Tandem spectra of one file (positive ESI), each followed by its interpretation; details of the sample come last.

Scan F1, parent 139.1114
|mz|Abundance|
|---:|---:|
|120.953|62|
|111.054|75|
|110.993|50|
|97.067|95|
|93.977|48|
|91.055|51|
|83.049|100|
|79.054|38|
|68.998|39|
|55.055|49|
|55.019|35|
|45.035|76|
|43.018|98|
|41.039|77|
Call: Tentative composition C9H15O+. Much of the strong signal is not assigned to this ion.

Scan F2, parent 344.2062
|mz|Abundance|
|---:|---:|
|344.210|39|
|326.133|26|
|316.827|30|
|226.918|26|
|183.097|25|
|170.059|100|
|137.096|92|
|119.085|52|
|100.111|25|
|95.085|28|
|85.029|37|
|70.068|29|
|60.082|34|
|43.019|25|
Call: Fragments with one fitting formula: 137.096 C9H13O+, 95.085 C7H11+.

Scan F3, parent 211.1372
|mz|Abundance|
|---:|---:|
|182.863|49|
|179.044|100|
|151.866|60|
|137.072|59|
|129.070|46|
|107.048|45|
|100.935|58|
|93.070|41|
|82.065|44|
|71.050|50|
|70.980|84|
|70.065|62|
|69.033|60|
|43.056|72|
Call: No confident match or formula.

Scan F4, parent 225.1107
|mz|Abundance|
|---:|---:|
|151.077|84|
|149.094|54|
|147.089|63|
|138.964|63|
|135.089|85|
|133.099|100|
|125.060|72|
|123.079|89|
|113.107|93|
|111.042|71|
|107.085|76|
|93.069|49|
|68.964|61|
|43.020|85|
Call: Neutral losses: C5H8O4 to 93.069. Fragments with one fitting formula: 125.060 C7H9O2+, 113.107 C6H13N2+, 107.085 C8H11+.

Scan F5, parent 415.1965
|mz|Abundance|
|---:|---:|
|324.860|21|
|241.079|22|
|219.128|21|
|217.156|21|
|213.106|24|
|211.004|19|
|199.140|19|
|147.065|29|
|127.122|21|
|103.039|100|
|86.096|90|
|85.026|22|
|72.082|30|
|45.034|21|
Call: Fragments with one fitting formula: 127.122 C7H15N2+, 103.039 C4H7O3+.

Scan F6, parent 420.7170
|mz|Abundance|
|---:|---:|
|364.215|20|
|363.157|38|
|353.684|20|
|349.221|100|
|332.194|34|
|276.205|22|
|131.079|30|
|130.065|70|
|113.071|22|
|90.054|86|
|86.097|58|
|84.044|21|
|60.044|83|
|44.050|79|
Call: Fragments with one fitting formula: 113.071 C5H9N2O+, 90.054 C3H8NO2+, 86.097 C5H12N+, 84.044 C4H6NO+, 60.044 C2H6NO+. Often a marker: 86.097 (leucine or isoleucine immonium), 84.044 (glutamate or glutamine fragment); isomers are possible.

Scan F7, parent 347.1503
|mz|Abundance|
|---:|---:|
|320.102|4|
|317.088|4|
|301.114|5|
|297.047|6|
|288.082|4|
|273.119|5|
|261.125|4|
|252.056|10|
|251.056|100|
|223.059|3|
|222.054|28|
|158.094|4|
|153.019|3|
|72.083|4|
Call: Tentative formulas, best first: C20H19N4O2+ (score 0.48, explains 43%).

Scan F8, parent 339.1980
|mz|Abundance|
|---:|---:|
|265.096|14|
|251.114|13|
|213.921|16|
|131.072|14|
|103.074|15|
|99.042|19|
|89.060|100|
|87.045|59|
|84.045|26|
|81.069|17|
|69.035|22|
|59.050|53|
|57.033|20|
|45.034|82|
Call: Fragments with one fitting formula: 89.060 C4H9O2+. Often a marker: 89.060 (polyethylene glycol unit); isomers are possible.

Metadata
Sample origin: Homo sapiens
Acquired on: 6545 Q-TOF LC/MS
Study: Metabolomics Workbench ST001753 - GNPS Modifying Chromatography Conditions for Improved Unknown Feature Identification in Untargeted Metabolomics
Keywords: GNPS
